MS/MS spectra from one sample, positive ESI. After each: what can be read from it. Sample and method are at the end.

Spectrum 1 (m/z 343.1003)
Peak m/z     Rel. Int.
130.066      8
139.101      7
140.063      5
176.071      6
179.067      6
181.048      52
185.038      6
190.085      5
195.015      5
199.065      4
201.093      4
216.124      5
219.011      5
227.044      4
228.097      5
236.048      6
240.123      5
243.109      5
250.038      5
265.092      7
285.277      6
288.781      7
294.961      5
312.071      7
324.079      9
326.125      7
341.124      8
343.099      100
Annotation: Ion formula probably C13H20NaO9+. Elutes at 126 s.

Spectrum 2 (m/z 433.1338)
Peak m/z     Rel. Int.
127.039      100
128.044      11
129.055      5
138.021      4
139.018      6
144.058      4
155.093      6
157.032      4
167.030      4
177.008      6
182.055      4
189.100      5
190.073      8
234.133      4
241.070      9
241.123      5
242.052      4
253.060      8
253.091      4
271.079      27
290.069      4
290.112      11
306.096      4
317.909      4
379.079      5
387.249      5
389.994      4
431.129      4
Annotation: Tentatively Licoagroside B, Cc1occc(=O)c1OC1OC(COC(=O)CC(C)(O)CC(=O)O)C(O)C(O)C1O or a related isomer (C18H24O12, [M+H]+). A better scan would help confirm this. Elutes at 106 s.
Candidates for C18H24O12 [M+H]+, with the chance of each: Licoagroside B, Cc1occc(=O)c1OC1OC(COC(=O)CC(C)(O)CC(=O)O)C(O)C(O)C1O, p=35%; something else, p=65%
Assigned peaks: m/z 127.039 C6H7O3+; m/z 129.055 C6H9O3+; m/z 241.070 C11H13O6+ loss of C7H12O6; m/z 241.123 C16H17O2+ loss of C2H8O10; m/z 253.091 C9H17O8+ loss of C9H8O4

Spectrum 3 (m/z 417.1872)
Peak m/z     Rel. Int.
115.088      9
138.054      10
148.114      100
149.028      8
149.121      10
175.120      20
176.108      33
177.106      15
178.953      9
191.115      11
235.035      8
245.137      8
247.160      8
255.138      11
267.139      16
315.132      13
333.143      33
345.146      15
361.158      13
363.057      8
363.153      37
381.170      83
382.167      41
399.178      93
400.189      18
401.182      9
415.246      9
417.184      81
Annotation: Losses from the precursor: H2O to 399.178, 3 H2O to 363.153. Small ions: 115.088 C5H11N2O+. Elutes at 118 s.

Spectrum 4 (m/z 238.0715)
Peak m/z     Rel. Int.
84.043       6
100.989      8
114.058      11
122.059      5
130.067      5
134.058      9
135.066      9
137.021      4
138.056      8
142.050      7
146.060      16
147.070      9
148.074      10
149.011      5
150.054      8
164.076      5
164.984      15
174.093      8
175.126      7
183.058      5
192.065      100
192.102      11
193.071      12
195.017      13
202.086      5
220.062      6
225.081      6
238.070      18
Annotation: C11H12NO5+; most likely C11H11NO5 as [M+H]+. No structure assigned. Elutes at 123 s.
Assigned peaks: m/z 122.059 C7H8NO+ loss of C4H4O4; m/z 138.056 C7H8NO2+ loss of C4H4O3; m/z 142.050 C6H8NO3+ loss of C5H4O2; m/z 146.060 C9H8NO+ loss of C2H4O4; m/z 150.054 C8H8NO2+ loss of C3H4O3; m/z 192.065 C10H10NO3+ loss of CH2O2; m/z 195.017 C8H5NO5+•; m/z 220.062 C11H10NO4+ loss of H2O; m/z 238.070 C11H12NO5+ precursor

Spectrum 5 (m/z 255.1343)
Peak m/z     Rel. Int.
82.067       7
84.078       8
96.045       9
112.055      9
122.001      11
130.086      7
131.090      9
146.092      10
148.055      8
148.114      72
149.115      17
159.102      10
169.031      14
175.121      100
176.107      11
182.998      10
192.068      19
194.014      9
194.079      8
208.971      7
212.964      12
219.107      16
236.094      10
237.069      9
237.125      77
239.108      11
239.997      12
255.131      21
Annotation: [M+H]+ of C12H18N2O4; best candidate, uncertain: pyrraline, NC(CCCCn1c(C=O)ccc1CO)C(=O)O. Elutes at 110 s.
Candidates for C12H18N2O4 [M+H]+, with the chance of each: pyrraline, NC(CCCCn1c(C=O)ccc1CO)C(=O)O, p=60%; something else, p=40%
Assigned peaks: m/z 96.045 C5H6NO+ loss of C7H13NO3; m/z 130.086 C6H12NO2+ loss of C6H7NO2; m/z 159.102 C8H15O3+ loss of C4H4N2O; m/z 176.107 C11H14NO+ loss of CH5NO3; m/z 237.125 C12H17N2O3+ loss of H2O

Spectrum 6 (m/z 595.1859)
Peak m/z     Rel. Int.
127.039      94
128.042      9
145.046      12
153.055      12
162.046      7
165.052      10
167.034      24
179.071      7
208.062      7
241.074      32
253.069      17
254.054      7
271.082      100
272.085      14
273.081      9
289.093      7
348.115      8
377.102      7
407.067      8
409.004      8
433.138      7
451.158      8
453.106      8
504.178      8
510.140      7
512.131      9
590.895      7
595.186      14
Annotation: Ion formula probably C24H35O17+. Elutes at 107 s.
Assigned peaks: m/z 127.039 C6H7O3+; m/z 153.055 C8H9O3+; m/z 167.034 C8H7O4+; m/z 179.071 C10H11O3+; m/z 271.082 C12H15O7+; m/z 273.081 C8H17O10+; m/z 289.093 C12H17O8+; m/z 407.067 C11H19O16+ loss of C13H16O; m/z 451.158 C22H27O10+ loss of C2H8O7; m/z 595.186 C24H35O17+ precursor

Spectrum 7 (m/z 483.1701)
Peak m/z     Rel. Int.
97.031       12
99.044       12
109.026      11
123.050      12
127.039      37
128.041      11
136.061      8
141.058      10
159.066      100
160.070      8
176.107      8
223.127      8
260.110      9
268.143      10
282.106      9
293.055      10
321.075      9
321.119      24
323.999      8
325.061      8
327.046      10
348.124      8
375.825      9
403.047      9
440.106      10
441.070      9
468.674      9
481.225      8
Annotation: Losses from the precursor: C6H10O5 to 321.119, C12H20O10 to 159.066. Elutes at 111 s.

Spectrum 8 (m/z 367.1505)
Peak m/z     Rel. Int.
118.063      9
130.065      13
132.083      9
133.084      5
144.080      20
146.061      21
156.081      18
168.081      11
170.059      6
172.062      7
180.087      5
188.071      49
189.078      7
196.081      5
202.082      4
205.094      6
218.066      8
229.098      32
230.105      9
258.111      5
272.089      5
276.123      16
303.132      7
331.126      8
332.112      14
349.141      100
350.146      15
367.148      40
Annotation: Likely 1-beta-D-Glucopyranosyl-L-tryptophan, NC(Cc1cn(C2OC(CO)C(O)C(O)C2O)c2ccccc12)C(=O)O or a close isomer (C17H22N2O7, [M+H]+). Elutes at 114 s.
Candidates for C17H22N2O7 [M+H]+, with the chance of each: Tryptophan 2-C-mannoside, NC(Cc1c(C2OC(CO)C(O)C(O)C2O)[nH]c2ccccc12)C(=O)O, p=30%; 1-beta-D-Glucopyranosyl-L-tryptophan, NC(Cc1cn(C2OC(CO)C(O)C(O)C2O)c2ccccc12)C(=O)O, p=22%; O=C(O)C1Cc2c([nH]c3ccccc23)C(C(O)C(O)C(O)C(O)CO)N1, p=3%; something else, p=45%
Assigned peaks: m/z 130.065 C9H8N+; m/z 144.080 C10H10N+; m/z 146.061 C9H8NO+; m/z 156.081 C11H10N+; m/z 168.081 C12H10N+ loss of C5H13NO7; m/z 170.059 C11H8NO+ loss of C6H15NO6; m/z 172.062 C7H10NO4+ loss of C10H13NO3; m/z 180.087 C6H14NO5+ loss of C11H9NO2; m/z 188.071 C11H10NO2+ loss of C6H13NO5; m/z 196.081 C6H14NO6+ loss of C11H9NO; m/z 218.066 C8H12NO6+ loss of C9H11NO; m/z 229.098 C13H13N2O2+ loss of C4H10O5; m/z 258.111 C15H16NO3+ loss of C2H7NO4; m/z 276.123 C15H18NO4+ loss of C2H5NO3; m/z 332.112 C17H18NO6+ loss of H2O + NH3; m/z 349.141 C17H21N2O6+ loss of H2O; m/z 367.148 C17H23N2O7+ precursor

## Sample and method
Species: Mus musculus
MS platform: maXis
Material: liver
Treatment: saline, no Streptococcus
Data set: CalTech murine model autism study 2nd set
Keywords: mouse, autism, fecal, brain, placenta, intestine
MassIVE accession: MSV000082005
